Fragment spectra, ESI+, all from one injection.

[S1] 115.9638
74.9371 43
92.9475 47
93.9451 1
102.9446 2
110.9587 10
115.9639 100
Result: Reads as inorganic or metal-containing ion. (p = 0.80). RT = 665 s

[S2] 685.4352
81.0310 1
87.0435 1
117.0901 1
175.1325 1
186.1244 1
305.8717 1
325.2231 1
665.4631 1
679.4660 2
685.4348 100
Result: Best ion formula, uncertain: C42H63NaO4P+. Another ion of the same compound would help confirm this. RT = 615 s

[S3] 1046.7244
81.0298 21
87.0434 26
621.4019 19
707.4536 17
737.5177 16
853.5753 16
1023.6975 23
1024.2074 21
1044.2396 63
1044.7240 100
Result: Low-mass fragments fit 87.0434 C4H7O2+. RT = 631 s

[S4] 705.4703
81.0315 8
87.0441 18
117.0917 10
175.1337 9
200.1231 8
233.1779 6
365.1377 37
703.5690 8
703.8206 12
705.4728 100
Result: Low-mass fragments fit 117.0917 C6H13O2+, 87.0441 C4H7O2+. RT = 626 s

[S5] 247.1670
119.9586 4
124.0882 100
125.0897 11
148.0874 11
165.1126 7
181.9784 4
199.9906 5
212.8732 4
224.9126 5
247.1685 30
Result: Composition C12H19N6+; not identified further. A better scan would help confirm this. RT = 664 s

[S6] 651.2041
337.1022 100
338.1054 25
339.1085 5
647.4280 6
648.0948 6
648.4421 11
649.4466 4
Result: Formula candidates: C29H35N2O15+ 0.12. RT = 635 s

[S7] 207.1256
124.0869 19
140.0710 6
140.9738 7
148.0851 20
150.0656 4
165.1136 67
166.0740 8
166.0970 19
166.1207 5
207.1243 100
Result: Low-mass fragments fit 140.0710 C7H10NO2+, 124.0869 C6H10N3+. RT = 657 s

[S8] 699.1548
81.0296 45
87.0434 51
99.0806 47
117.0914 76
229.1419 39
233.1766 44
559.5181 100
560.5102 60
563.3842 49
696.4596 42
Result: Low-mass fragments fit 117.0914 C6H13O2+, 99.0806 C6H11O+, 87.0434 C4H7O2+. RT = 628 s

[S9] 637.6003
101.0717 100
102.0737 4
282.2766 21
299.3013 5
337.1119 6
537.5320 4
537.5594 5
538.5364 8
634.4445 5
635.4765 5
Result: Reads as inorganic or metal-containing ion. A better scan would help confirm this. (p = 0.78). RT = 627 s

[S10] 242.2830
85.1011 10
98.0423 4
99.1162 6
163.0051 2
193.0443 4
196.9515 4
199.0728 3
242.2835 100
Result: Best ion formula, uncertain: C16H36N+. A better scan would help confirm this. RT = 650 s

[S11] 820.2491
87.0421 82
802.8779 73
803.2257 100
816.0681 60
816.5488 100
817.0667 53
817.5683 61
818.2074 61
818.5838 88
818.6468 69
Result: Best ion formula, uncertain: C34H46NO22+. A better scan would help confirm this. RT = 633 s

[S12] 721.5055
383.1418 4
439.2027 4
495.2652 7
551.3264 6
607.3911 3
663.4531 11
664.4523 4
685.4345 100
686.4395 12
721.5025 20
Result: Best ion formula, uncertain: C44H70N2O4P+. Another ion of the same compound would help confirm this. Some main peaks are unassigned, so the spectrum may be mixed. RT = 616 s

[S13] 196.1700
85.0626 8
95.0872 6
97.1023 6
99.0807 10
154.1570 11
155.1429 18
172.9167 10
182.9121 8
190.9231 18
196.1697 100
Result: Best ion formula, uncertain: C12H22NO+. RT = 663 s

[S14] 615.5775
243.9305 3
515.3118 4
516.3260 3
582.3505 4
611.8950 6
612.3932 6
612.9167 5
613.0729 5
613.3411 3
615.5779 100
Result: Best ion formula, uncertain: C38H76N2NaO2+. Another ion of the same compound would help confirm this. RT = 648 s

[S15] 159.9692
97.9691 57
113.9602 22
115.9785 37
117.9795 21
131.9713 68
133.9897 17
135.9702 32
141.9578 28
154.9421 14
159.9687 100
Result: Reads as inorganic or metal-containing ion. (p = 0.80). RT = 666 s

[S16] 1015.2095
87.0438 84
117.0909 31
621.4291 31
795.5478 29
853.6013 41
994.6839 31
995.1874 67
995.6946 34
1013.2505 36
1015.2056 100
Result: Low-mass fragments fit 117.0909 C6H13O2+, 87.0438 C4H7O2+. RT = 614 s

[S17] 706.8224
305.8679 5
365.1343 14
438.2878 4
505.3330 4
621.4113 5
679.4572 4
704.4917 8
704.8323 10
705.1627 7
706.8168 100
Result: Unknown. RT = 639 s

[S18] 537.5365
281.2963 22 C18H37N2+
282.2800 100 C18H36NO+
283.2819 17
299.3059 18 C18H39N2O+
300.3118 4
537.5369 83 C34H69N2O2+ precursor
Result: [M+H]+ of C34H68N2O2; a weak lead is N-[2-(hexadecanoylamino)ethyl]hexadecanamide, CCCCCCCCCCCCCCCC(=O)NCCNC(=O)CCCCCCCCCCCCCCC or something close to it. Class: Fatty Acyls. (p = 0.68). RT = 627 s.
Candidates for C34H68N2O2 [M+H]+, with the chance of each: N-[2-(hexadecanoylamino)ethyl]hexadecanamide, CCCCCCCCCCCCCCCC(=O)NCCNC(=O)CCCCCCCCCCCCCCC 0.68 | none of these 0.32

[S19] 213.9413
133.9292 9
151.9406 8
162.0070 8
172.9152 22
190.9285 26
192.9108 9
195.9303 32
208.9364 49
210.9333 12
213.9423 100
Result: Reads as inorganic or metal-containing ion. (p = 0.80). RT = 665 s

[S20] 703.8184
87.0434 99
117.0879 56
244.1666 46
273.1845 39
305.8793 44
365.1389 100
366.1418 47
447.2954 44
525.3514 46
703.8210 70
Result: Low-mass fragments fit 87.0434 C4H7O2+. RT = 629 s

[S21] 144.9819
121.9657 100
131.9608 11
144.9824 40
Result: Reads as inorganic or metal-containing ion. (p = 0.80). RT = 660 s

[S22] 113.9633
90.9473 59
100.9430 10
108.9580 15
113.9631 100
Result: Likely iron adduct ion: FeC2H4NO+. A better scan would help confirm this. (p = 0.94). RT = 668 s

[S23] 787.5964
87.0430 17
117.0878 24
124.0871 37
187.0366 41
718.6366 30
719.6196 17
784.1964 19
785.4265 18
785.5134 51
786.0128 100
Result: Best ion formula, uncertain: C43H84N2O8P+. RT = 635 s

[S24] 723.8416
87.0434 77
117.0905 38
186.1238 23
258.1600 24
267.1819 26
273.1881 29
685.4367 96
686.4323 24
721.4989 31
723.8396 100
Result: Low-mass fragments fit 87.0434 C4H7O2+. RT = 646 s

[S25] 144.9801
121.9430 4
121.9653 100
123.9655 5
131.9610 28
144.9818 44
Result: Reads as inorganic or metal-containing ion. (p = 0.80). RT = 646 s

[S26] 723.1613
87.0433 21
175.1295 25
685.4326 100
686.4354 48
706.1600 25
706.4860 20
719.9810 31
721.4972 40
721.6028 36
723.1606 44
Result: Low-mass fragments fit 87.0433 C4H7O2+. RT = 638 s

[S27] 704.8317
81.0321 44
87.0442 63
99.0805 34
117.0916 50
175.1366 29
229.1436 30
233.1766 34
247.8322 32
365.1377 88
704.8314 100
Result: Low-mass fragments fit 117.0916 C6H13O2+, 99.0805 C6H11O+, 87.0442 C4H7O2+. RT = 629 s

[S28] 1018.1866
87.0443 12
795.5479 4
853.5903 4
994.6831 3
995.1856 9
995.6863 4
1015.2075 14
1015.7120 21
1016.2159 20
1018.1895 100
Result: Low-mass fragments fit 87.0443 C4H7O2+. RT = 613 s

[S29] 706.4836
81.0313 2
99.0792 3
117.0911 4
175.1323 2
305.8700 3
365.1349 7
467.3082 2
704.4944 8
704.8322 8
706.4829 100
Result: Low-mass fragments fit 117.0911 C6H13O2+. RT = 633 s

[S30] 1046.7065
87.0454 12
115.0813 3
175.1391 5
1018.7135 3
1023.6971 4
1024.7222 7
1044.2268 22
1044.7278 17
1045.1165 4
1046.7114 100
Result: Neutral losses: CO to 1018.7135. RT = 626 s

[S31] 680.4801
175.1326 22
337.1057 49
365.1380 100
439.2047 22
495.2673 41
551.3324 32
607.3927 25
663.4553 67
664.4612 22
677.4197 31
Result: Best ion formula, uncertain: C42H67NO4P+. RT = 618 s

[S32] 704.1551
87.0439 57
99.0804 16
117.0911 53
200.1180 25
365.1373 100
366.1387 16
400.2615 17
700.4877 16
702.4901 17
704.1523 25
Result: Low-mass fragments fit 117.0911 C6H13O2+, 99.0804 C6H11O+, 87.0439 C4H7O2+. RT = 624 s

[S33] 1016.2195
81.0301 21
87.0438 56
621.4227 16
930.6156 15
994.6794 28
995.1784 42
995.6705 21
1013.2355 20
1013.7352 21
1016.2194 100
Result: Low-mass fragments fit 87.0438 C4H7O2+. RT = 615 s

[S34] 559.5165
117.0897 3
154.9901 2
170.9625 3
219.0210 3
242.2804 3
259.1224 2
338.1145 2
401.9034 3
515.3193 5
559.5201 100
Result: Composition C34H68N2NaO2+; not identified further. Another ion of the same compound would help confirm this. RT = 624 s

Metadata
Organism: Homo sapiens
Mass spectrometer: maXis
Preparation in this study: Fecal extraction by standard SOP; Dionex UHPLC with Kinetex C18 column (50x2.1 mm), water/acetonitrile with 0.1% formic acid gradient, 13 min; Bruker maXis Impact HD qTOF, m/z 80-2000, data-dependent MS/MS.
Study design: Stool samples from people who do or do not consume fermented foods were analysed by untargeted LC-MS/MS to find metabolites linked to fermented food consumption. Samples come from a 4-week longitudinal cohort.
Sample metadata: material: feces
Dataset: Danone fermentation study
Keywords: fecal, fermentation, fermented foods
